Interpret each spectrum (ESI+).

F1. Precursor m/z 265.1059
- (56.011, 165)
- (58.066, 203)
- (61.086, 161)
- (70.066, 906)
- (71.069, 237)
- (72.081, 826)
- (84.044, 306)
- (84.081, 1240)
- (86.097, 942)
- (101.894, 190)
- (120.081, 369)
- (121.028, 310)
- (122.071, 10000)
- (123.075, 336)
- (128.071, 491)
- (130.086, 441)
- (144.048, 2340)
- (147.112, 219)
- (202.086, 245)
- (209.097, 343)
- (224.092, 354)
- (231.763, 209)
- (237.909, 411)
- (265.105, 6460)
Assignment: Fragments with one fitting formula: 86.097 C5H12N+, 84.081 C5H10N+, 72.081 C4H10N+, 70.066 C4H8N+. It comes off at 86 s.

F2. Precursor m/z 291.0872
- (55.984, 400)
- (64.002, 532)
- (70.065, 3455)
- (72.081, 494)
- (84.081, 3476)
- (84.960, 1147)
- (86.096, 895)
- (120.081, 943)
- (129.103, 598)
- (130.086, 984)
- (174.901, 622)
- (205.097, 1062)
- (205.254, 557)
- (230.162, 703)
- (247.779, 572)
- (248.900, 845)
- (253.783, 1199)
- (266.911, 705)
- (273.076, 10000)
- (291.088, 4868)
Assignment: Mass differences fit H2O to 273.076. Fragments with one fitting formula: 129.103 C6H13N2O+, 86.096 C5H12N+, 84.081 C5H10N+, 70.065 C4H8N+. Tentative formulas, best first: C13H17ClN2NaO2+ (score 0.15, explains 59%). It comes off at 86 s.

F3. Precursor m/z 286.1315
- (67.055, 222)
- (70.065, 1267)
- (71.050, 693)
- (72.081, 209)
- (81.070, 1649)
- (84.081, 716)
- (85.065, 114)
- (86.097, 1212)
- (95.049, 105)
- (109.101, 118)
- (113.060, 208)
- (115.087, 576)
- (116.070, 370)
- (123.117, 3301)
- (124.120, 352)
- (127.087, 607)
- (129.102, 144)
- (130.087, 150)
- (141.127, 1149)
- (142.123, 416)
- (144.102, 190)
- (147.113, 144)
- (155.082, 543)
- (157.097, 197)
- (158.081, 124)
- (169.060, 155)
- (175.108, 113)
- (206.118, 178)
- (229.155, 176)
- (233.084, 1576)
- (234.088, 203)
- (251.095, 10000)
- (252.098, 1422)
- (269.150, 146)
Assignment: Mass differences fit H2O + NH3 to 251.095. Tentative composition C10H24NO6S+. (p = 0.70). It comes off at 87 s.

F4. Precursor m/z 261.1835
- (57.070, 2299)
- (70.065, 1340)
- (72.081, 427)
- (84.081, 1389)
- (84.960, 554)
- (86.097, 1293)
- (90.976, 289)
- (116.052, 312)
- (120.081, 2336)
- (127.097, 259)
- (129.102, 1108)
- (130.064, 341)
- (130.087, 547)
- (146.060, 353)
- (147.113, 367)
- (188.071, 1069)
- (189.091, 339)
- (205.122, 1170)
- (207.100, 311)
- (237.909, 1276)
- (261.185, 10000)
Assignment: Mass differences fit C4H8 to 205.122. Fragments with one fitting formula: 127.097 C5H11N4+, 86.097 C5H12N+, 84.081 C5H10N+, 72.081 C4H10N+, 70.065 C4H8N+, 57.070 C4H9+. It comes off at 87 s.

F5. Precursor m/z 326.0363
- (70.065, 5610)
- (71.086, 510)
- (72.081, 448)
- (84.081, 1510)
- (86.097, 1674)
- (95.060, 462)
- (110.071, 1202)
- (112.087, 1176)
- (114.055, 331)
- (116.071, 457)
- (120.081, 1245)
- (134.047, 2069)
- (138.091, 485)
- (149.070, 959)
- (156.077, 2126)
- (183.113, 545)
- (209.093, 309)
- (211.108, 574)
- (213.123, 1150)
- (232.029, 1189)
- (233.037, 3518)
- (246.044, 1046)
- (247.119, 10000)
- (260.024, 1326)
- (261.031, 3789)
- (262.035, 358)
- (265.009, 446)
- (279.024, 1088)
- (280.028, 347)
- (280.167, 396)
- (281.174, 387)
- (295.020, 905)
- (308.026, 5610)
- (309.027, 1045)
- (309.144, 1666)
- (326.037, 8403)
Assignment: Mass differences fit H2O to 308.026. Ion formula C11H12N5O3S2+; adduct and structure open. (p = 0.96). It comes off at 87 s.

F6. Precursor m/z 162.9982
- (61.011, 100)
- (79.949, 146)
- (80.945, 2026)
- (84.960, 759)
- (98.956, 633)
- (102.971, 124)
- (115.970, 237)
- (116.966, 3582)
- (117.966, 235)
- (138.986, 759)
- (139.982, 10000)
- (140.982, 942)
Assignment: Likely inorganic or metal-containing ion. (p = 0.80). It comes off at 88 s.

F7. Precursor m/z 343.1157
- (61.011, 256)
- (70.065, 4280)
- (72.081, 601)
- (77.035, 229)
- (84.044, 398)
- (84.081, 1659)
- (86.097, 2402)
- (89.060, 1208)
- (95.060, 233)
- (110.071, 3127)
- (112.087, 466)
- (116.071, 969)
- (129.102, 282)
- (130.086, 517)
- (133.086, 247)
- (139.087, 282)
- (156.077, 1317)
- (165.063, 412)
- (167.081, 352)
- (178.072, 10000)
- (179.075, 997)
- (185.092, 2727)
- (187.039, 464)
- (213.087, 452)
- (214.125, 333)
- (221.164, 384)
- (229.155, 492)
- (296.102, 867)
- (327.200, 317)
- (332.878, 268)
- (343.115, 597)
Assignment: Fragments with one fitting formula: 116.071 C5H10NO2+, 89.060 C4H9O2+, 86.097 C5H12N+, 84.081 C5H10N+, 72.081 C4H10N+, 70.065 C4H8N+. It comes off at 88 s.

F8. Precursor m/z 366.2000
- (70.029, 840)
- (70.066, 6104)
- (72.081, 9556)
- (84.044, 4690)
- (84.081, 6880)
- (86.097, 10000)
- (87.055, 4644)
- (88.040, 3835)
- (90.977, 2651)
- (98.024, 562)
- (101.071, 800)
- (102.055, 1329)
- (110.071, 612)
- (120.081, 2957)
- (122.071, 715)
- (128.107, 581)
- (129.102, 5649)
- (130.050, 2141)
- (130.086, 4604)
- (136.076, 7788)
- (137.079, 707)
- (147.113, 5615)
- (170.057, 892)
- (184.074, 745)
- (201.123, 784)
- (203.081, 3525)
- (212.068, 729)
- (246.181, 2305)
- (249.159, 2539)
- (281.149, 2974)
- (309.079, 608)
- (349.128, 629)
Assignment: Tentative composition C18H28N3O5+. (p = 0.56). It comes off at 89 s.

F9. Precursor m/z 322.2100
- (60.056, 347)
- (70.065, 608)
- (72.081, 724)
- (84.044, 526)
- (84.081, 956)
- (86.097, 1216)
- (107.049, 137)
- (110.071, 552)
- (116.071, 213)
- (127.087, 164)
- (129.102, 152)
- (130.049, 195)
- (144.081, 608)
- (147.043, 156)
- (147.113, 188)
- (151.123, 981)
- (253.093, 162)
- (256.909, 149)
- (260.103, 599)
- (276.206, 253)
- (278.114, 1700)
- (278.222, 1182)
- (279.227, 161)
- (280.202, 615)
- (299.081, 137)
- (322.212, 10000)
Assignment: C17H28N3O3+; most likely C17H27N3O3 as [M+H]+. No structure assigned. (p = 0.72). It comes off at 90 s.

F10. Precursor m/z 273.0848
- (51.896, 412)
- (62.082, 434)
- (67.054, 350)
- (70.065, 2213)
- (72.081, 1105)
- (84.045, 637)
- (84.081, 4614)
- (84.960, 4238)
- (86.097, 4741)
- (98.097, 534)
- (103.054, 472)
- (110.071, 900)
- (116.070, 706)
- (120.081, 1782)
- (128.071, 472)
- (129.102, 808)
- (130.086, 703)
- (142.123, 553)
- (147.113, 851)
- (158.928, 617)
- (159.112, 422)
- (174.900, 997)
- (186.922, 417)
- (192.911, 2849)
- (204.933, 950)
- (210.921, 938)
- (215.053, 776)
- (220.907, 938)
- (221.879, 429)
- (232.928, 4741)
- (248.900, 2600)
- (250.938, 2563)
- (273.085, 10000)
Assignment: Fragments with one fitting formula: 147.113 C6H15N2O2+, 120.081 C8H10N+, 116.070 C5H10NO2+, 86.097 C5H12N+, 84.081 C5H10N+, 84.045 C4H6NO+, 72.081 C4H10N+, 70.065 C4H8N+. It comes off at 91 s.

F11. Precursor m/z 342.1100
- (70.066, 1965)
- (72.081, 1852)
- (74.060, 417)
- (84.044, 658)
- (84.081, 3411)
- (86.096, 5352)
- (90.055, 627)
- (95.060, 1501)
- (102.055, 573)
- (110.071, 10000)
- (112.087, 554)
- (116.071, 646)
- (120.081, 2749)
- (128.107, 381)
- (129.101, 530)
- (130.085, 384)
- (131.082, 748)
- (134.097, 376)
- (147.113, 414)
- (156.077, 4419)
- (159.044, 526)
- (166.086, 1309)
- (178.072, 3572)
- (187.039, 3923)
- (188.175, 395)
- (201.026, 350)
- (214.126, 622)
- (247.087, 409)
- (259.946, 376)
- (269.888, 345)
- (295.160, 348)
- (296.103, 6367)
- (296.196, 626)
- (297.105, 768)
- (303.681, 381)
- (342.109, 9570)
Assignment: C17H16N3O5+; most likely C17H15N3O5 as [M+H]+. No structure assigned. (p = 0.72). It comes off at 91 s.

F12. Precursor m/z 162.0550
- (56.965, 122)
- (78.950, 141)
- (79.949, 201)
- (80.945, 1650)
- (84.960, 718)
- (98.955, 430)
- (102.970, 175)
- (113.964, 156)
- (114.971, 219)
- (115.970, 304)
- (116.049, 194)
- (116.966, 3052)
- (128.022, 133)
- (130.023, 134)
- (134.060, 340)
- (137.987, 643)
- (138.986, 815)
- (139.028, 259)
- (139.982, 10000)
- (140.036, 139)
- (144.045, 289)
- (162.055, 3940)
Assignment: Tentative composition C9H8NO2+. May be an in-source fragment. Some main peaks are unassigned, so the spectrum may be mixed. It comes off at 93 s.

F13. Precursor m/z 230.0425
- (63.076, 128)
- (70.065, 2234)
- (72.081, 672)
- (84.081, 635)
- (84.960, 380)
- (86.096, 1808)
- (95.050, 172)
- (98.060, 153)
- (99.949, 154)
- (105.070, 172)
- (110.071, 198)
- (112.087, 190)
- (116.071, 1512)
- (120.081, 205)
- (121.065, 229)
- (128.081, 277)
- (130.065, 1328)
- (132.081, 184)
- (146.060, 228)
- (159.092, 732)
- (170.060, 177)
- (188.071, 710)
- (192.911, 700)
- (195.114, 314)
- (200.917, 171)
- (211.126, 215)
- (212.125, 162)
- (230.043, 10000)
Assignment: Ion formula C10H9NNaO4+; adduct and structure open. Another ion of the same compound would help confirm this. It comes off at 93 s.

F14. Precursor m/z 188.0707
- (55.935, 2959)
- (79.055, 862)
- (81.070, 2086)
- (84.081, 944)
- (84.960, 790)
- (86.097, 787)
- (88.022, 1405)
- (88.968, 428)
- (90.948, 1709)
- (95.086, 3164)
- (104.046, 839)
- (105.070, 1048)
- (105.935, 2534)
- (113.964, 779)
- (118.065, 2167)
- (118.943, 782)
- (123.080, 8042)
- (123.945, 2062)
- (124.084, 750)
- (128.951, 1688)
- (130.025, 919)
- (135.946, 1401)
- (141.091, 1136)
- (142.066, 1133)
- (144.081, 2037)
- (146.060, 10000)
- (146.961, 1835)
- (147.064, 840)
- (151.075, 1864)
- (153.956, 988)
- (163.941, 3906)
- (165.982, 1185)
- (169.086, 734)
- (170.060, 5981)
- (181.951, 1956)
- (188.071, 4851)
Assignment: Mass differences fit H2O to 170.060, C2H2O to 146.060, CO2 to 144.081, CH2O2 to 142.066. Ion formula C11H10NO2+; adduct and structure open. Some main peaks are unassigned, so the spectrum may be mixed. It comes off at 94 s.

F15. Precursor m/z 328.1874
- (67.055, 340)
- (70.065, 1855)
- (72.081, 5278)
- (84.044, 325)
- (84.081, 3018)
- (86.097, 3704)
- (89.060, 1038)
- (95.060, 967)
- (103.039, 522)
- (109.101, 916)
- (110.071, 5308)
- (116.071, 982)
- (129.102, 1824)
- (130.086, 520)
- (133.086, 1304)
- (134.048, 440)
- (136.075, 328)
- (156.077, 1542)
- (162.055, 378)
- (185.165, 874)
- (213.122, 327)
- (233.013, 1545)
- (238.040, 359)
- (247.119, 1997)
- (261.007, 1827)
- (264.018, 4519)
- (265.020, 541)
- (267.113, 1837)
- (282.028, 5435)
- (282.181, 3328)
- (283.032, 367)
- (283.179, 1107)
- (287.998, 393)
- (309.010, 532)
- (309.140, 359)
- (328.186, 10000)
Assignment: Mass differences fit CH2O2 to 282.181. C15H26N3O5+; most likely C15H25N3O5 as [M+H]+. No structure assigned. This scan alone may not settle the call. (p = 0.80). It comes off at 95 s.

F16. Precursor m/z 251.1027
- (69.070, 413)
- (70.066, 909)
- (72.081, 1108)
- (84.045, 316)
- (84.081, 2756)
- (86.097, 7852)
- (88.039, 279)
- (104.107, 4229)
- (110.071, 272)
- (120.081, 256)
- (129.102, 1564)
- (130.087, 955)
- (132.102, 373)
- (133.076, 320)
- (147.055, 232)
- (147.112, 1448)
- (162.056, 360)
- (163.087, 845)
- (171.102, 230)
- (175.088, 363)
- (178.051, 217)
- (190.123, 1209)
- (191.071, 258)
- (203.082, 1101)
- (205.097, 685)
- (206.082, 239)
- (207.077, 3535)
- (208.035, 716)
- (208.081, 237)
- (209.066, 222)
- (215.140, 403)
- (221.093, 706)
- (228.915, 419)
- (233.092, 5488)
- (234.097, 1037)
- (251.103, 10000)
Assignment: Mass differences fit H2O to 233.092. C12H15N2O4+; most likely C12H14N2O4 as [M+H]+. No structure assigned. It comes off at 96 s.

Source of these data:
Source: Mus musculus
MS platform: Q Exactive
Preparation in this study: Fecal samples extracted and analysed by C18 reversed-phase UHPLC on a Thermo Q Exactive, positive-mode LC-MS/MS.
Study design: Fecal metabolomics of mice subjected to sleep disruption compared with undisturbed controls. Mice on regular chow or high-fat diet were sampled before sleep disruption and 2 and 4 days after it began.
Treatment: control (no sleep disruption)
Latitude and longitude as deposited: 42.06 N, 87.67 W
Time: day 4 of sleep disruption
Method: C18 RP UHPLC, Q Exactive, positive mode
Medium: regular chow diet
Material: feces
Strain: C57BL/6N
Dataset: ONR MouseStudy
